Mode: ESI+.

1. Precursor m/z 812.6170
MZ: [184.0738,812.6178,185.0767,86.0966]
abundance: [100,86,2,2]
Likely the lipid PC 38:3 (C46H86NO8P, [M+H]+). Confidence 0.85.
Peak formulas, by exact mass: 184.0738 = C5H15NO4P+ | 812.6178 = C46H87NO8P+ (precursor)

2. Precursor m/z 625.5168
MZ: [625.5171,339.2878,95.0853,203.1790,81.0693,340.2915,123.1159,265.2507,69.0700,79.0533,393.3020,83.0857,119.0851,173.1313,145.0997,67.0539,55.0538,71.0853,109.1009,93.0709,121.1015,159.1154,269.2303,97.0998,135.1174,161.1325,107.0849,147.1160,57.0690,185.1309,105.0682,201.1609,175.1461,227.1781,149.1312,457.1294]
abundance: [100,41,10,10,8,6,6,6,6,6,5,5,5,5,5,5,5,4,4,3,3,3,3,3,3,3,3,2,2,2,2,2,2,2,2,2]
The ion is C41H69O4+. Class: Glycerolipids. Confidence 0.98.
Peak formulas, by exact mass: 55.0538 = C4H7+ | 57.0690 = C4H9+ | 67.0539 = C5H7+ | 69.0700 = C5H9+ | 71.0853 = C5H11+ | 79.0533 = C6H7+ | 81.0693 = C6H9+ | 83.0857 = C6H11+ | 95.0853 = C7H11+ | 107.0849 = C8H11+ | 109.1009 = C8H13+ | 119.0851 = C9H11+ | 121.1015 = C9H13+ | 123.1159 = C9H15+ | 135.1174 = C10H15+ | 147.1160 = C11H15+ | 161.1325 = C12H17+ | 203.1790 = C15H23+ | 625.5171 = C41H69O4+ (precursor)

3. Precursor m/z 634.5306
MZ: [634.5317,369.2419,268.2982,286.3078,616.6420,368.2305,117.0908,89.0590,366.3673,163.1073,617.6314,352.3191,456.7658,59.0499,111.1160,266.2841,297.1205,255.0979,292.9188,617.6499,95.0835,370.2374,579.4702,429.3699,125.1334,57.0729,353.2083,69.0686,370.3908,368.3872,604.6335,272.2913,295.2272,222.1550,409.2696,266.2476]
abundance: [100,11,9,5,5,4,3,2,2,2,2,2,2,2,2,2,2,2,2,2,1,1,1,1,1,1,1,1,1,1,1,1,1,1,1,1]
By mass alone: 163.1073 C6H15N2O3+, 117.0908 C6H13O2+. No formula scored well. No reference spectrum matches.

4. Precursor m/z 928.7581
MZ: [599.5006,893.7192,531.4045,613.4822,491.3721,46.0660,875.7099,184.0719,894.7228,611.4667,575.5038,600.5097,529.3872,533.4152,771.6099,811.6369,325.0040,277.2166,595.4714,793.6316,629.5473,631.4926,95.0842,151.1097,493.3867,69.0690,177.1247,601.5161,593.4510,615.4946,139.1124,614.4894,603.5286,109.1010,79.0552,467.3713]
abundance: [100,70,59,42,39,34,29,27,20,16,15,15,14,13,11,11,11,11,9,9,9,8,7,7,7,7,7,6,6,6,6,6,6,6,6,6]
Best ion formula, uncertain: C57H102NO8+. Confidence 0.87.
Peak formulas, by exact mass: 69.0690 = C5H9+ | 109.1010 = C8H13+ | 139.1124 = C9H15O+ | 184.0719 = C9H12O4+• | 277.2166 = C18H29O2+ | 467.3713 = C28H51O5+ | 491.3721 = C30H51O5+ | 493.3867 = C30H53O5+ | 529.3872 = C33H53O5+ | 531.4045 = C33H55O5+ | 575.5038 = C37H67O4+ | 595.4714 = C39H63O4+ | 600.5097 = C39H68O4+• | 611.4667 = C39H63O5+ | 613.4822 = C39H65O5+ | 631.4926 = C39H67O6+ | 771.6099 = C48H83O7+ (C9H19NO lost) | 875.7099 = C57H95O6+ (2 H2O + NH3 lost) | 893.7192 = C57H97O7+ (H2O + NH3 lost)

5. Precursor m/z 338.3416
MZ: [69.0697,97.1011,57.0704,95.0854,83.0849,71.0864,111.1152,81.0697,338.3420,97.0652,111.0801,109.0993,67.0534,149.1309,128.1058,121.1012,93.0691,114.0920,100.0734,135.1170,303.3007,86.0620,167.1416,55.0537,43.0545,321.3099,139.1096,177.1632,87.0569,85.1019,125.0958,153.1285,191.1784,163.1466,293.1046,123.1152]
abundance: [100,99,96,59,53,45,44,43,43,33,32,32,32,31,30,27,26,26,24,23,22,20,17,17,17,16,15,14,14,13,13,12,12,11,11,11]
Ion C22H44NO+, likely [M+H]+ of C22H43NO; structure open. Class: Fatty Acyls. Confidence 0.90.
Peak formulas, by exact mass: 43.0545 = C3H7+ | 55.0537 = C4H7+ | 57.0704 = C4H9+ | 67.0534 = C5H7+ | 69.0697 = C5H9+ | 71.0864 = C5H11+ | 81.0697 = C6H9+ | 83.0849 = C6H11+ | 85.1019 = C6H13+ | 93.0691 = C7H9+ | 95.0854 = C7H11+ | 97.0652 = C6H9O+ | 97.1011 = C7H13+ | 111.0801 = C7H11O+ | 114.0920 = C6H12NO+ | 121.1012 = C9H13+ | 125.0958 = C8H13O+ | 135.1170 = C10H15+ | 177.1632 = C13H21+ (C9H23NO lost) | 338.3420 = C22H44NO+ (precursor)

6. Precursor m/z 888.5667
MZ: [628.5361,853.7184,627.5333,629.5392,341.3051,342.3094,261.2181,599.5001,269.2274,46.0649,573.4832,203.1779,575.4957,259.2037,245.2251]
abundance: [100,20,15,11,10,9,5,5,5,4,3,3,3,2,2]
The ion is C47H84O13P+. The selected precursor is its M+1 isotope peak.

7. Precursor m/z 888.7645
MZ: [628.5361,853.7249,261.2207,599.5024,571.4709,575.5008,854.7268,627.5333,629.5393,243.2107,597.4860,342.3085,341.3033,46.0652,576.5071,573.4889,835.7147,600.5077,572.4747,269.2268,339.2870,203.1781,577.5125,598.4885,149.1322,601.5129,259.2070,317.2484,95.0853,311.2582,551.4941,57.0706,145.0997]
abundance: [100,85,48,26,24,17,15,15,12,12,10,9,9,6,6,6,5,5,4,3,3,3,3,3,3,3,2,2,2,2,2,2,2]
Neutral losses: H2O + NH3 to 853.7249. By mass alone: 46.0652 C2H8N+. No formula scored well. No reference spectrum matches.

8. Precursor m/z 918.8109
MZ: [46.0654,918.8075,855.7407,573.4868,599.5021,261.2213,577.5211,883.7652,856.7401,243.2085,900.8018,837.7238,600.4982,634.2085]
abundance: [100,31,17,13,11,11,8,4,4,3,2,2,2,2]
Best ion formula, uncertain: C57H108NO7+. The call may need more than this one scan. Confidence 0.66.
Peak formulas, by exact mass: 261.2213 = C18H29O+ | 573.4868 = C37H65O4+ | 855.7407 = C55H99O6+ (C2H9NO lost) | 856.7401 = C54H98NO6+ (C3H10O lost) | 918.8075 = C57H108NO7+ (precursor)

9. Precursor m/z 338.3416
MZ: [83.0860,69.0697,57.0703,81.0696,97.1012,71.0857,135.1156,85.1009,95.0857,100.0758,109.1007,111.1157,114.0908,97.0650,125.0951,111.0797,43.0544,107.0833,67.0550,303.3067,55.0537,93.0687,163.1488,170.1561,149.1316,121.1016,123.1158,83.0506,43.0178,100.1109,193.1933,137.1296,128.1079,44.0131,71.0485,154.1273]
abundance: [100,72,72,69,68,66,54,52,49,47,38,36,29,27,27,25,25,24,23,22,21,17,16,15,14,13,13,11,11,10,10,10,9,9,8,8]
A weak lead: FA 22:1 amide, C22H43NO, [M+H]+. Confidence 0.56.
Peak formulas, by exact mass: 43.0178 = C2H3O+ | 43.0544 = C3H7+ | 44.0131 = CH2NO+ | 55.0537 = C4H7+ | 57.0703 = C4H9+ | 67.0550 = C5H7+ | 69.0697 = C5H9+ | 71.0485 = C4H7O+ | 71.0857 = C5H11+ | 81.0696 = C6H9+ | 83.0860 = C6H11+ | 85.1009 = C6H13+ | 95.0857 = C7H11+ | 97.0650 = C6H9O+ | 97.1012 = C7H13+ | 100.0758 = C5H10NO+ | 109.1007 = C8H13+ | 111.0797 = C7H11O+ | 111.1157 = C8H15+ | 114.0908 = C6H12NO+ | 121.1016 = C9H13+ | 123.1158 = C9H15+ | 125.0951 = C8H13O+ | 149.1316 = C11H17+ (C11H27NO lost) | 163.1488 = C12H19+ (C10H25NO lost)

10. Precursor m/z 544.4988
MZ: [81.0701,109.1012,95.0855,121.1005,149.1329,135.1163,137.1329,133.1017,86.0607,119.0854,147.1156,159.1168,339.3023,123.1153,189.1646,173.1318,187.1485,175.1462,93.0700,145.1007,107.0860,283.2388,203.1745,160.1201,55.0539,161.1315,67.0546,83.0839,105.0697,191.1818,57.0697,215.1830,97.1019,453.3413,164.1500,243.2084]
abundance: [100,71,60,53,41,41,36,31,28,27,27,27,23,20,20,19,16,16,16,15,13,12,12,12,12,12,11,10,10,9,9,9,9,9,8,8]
By mass alone: 173.1318 C13H17+, 159.1168 C12H15+, 149.1329 C11H17+, 145.1007 C11H13+, 135.1163 C10H15+, 121.1005 C9H13+, 119.0854 C9H11+, 109.1012 C8H13+, 105.0697 C8H9+, 95.0855 C7H11+, 93.0700 C7H9+, 81.0701 C6H9+, 67.0546 C5H7+, 57.0697 C4H9+, 55.0539 C4H7+. No formula scored well. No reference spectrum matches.

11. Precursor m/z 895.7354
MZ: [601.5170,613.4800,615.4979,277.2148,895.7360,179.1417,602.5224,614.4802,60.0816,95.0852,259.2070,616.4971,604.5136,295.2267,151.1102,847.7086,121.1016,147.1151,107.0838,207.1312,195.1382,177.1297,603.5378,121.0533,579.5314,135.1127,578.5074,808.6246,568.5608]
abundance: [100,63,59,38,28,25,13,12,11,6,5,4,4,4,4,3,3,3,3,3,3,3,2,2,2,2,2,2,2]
Best ion formula, uncertain: C55H100NaO7+.
Peak formulas, by exact mass: 95.0852 = C7H11+ | 615.4979 = C39H67O5+ | 895.7360 = C55H100NaO7+ (precursor)

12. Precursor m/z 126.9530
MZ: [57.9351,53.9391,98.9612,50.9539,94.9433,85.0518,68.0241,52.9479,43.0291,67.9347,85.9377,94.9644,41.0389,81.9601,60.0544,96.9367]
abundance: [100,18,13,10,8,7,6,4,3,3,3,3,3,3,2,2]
Reads as inorganic or metal-containing ion. Confidence 0.80.

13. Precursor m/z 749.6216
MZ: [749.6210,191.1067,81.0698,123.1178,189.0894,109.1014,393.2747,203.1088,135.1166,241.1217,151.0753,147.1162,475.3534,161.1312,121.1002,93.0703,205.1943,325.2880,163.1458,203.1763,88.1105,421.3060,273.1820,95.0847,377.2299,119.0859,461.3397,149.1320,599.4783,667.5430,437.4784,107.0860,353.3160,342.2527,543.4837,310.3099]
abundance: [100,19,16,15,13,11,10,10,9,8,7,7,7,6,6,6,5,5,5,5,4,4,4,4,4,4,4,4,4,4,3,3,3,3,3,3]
Best ion formula, uncertain: C53H81O2+. Class: Prenol lipids. Confidence 0.59.
Possible structures for C53H80O2 [M+H]+ (probability): 40% Plastoquinone, CC(C)=CCCC(C)=CCCC(C)=CCCC(C)=CCCC(C)=CCCC(C)=CCCC(C)=CCCC(C)=CCCC(C)=CCC1=CC(=O)C(C)=C(C)C1=O | 4% CC(C)=CCCC(C)=CCCC(C)=CCCC(C)=CCCC(C)=CCCC=C(C)CCC(C)=CCCC(C)=CCCC(C)=CCC1=CC(=O)C(C)=C(C)C1=O | 4% CC(C)=CCCC(C)=CCCC(C)=CCCC(C)=CCCC(C)=CCCC(C)=CCCC(C)=CCCC(C)=CCCC(C)=CCCC1=CC(=O)C=C(C)C1=O | 52% not listed
Peak formulas, by exact mass: 81.0698 = C6H9+ | 93.0703 = C7H9+ | 95.0847 = C7H11+ | 107.0860 = C8H11+ | 109.1014 = C8H13+ | 119.0859 = C9H11+ | 121.1002 = C9H13+ | 135.1166 = C10H15+ | 147.1162 = C11H15+ | 149.1320 = C11H17+ | 151.0753 = C9H11O2+ | 191.1067 = C12H15O2+ | 205.1943 = C15H25+ | 241.1217 = C16H17O2+ | 325.2880 = C24H37+ | 461.3397 = C32H45O2+ | 667.5430 = C47H71O2+ (C6H10 lost) | 749.6210 = C53H81O2+ (precursor)

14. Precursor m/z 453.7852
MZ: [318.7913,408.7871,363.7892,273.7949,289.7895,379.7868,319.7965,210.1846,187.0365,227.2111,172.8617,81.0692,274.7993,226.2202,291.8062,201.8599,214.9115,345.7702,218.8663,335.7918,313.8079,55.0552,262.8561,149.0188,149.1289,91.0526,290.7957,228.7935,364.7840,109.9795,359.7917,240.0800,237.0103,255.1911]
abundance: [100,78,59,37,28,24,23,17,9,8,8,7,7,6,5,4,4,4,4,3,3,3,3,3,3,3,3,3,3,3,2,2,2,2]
Reads as inorganic or metal-containing ion. Confidence 0.80.

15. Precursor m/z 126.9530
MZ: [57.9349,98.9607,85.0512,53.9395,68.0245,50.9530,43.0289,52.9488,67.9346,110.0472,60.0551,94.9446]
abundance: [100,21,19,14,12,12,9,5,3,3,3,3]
Reads as inorganic or metal-containing ion. Confidence 0.80.

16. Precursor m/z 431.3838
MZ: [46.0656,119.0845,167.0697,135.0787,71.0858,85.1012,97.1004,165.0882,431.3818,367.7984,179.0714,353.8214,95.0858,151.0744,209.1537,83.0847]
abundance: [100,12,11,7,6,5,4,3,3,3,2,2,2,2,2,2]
By mass alone: 71.0858 C5H11+, 46.0656 C2H8N+. Ranked ion formulas (unconfirmed): C24H51N2O4+ (46% of fragment height). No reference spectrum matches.

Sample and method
Sample origin: Homo sapiens
Mass spectrometer: 6545 Q-TOF LC/MS
Study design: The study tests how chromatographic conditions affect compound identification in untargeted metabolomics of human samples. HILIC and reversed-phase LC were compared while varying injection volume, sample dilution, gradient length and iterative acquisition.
Dose: 05 uL injection
Study: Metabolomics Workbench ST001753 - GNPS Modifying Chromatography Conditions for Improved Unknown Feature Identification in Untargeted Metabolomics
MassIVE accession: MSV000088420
